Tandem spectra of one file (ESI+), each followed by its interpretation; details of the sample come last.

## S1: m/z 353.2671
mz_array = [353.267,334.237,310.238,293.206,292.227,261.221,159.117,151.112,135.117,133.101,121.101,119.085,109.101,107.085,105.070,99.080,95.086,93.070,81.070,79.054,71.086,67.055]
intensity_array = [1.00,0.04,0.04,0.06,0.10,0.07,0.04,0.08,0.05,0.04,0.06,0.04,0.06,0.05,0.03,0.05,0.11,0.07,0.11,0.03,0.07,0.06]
Likely formula C21H36O4 ([M+H]+, ion C21H37O4+). This scan alone may not settle the call. Observed at 5.1 min.

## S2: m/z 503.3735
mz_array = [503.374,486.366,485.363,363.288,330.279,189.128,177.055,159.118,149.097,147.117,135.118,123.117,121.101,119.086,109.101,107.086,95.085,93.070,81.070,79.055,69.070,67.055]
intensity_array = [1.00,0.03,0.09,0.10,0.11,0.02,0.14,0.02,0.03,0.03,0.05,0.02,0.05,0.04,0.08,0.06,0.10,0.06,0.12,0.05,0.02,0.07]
Neutral losses: H2O to 485.363. Small ions: 109.101 C8H13+, 95.085 C7H11+, 81.070 C6H9+. Observed at 5.1 min.

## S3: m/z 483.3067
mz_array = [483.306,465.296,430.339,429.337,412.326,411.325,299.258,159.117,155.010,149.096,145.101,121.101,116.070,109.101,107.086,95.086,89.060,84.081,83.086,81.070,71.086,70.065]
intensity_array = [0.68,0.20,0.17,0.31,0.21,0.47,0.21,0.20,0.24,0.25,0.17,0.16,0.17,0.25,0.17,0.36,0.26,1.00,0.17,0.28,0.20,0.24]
Neutral losses: H2O to 465.296. Small ions: 95.086 C7H11+, 84.081 C5H10N+, 81.070 C6H9+. Possible markers: 84.081 (lysine or pipecolate immonium). Observed at 5.1 min.

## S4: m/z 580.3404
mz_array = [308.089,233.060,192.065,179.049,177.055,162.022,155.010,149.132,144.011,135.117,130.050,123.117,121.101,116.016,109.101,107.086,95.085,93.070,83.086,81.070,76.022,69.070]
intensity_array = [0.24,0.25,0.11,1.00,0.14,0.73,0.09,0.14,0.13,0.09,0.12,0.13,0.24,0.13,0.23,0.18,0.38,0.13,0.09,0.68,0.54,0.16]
Likely formula C30H49N3O6S ([M+H]+, ion C30H50N3O6S+). Class: Carboxylic acids and derivatives. Observed at 5.1 min.
Possible structures for C30H49N3O6S [M+H]+ (probability): CC(C)=CCCC(C)=CCCC(C)=CCCC(C)=CCSCC(NC(=O)CCC(N)C(=O)O)C(=O)NCC(=O)O (0.47); CC(C)=CCCC(C)=CCCC(C)=CCCC(C)=CCNC(CCC(=O)NC(CS)C(=O)NCC(=O)O)C(=O)O (0.14); something else (0.39)

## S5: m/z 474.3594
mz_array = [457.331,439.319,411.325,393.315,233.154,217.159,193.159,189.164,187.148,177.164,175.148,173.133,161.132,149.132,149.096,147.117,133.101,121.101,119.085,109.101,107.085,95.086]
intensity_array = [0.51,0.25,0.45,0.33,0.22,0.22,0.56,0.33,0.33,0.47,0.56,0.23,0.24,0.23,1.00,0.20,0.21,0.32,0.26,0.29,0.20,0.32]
Likely formula C29H44O4 ([M+NH4]+, ion C29H48NO4+). This scan alone may not settle the call. Observed at 5.1 min.
Possible structures for C29H44O4 [M+NH4]+ (probability): CC(C)=CCCC1=C2C(CC3(C)C2CC(O)C2C4(C)CCC(O)C(C)C4CCC23C)OC1=O (0.05); 30-Norhederagenin, C=C1CCC2(C(=O)O)CCC3(C)C(=CCC4C5(C)CCC(O)C(C)(CO)C5CCC43C)C2C1 (0.03); CC1CCCC2(C(=O)O)CCC3(C)C(=CCC4C5(C)CC(=O)C(O)C(C)(C)C5CCC43C)C12 (0.03); something else (0.89)

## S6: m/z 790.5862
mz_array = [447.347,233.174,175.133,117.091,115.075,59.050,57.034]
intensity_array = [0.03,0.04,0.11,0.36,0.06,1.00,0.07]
[M+NH4]+ of C39H80O14, probably CC(O)COC(C)COC(C)COC(C)COC(C)COC(C)COC(C)COC(C)COC(C)COC(C)COC(C)COC(C)COC(C)CO. Class: Organooxygen compounds. Observed at 5.2 min.
Possible structures for C39H80O14 [M+NH4]+ (probability): CC(O)COC(C)COC(C)COC(C)COC(C)COC(C)COC(C)COC(C)COC(C)COC(C)COC(C)COC(C)COC(C)CO (0.77); something else (0.23)

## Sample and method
Species: Mus musculus
MS platform: Q Exactive
Preparation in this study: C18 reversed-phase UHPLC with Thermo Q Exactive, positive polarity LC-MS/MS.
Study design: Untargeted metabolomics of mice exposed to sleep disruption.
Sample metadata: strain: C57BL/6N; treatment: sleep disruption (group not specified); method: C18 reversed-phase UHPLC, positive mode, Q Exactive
Dataset: ONR MouseStudy
Repository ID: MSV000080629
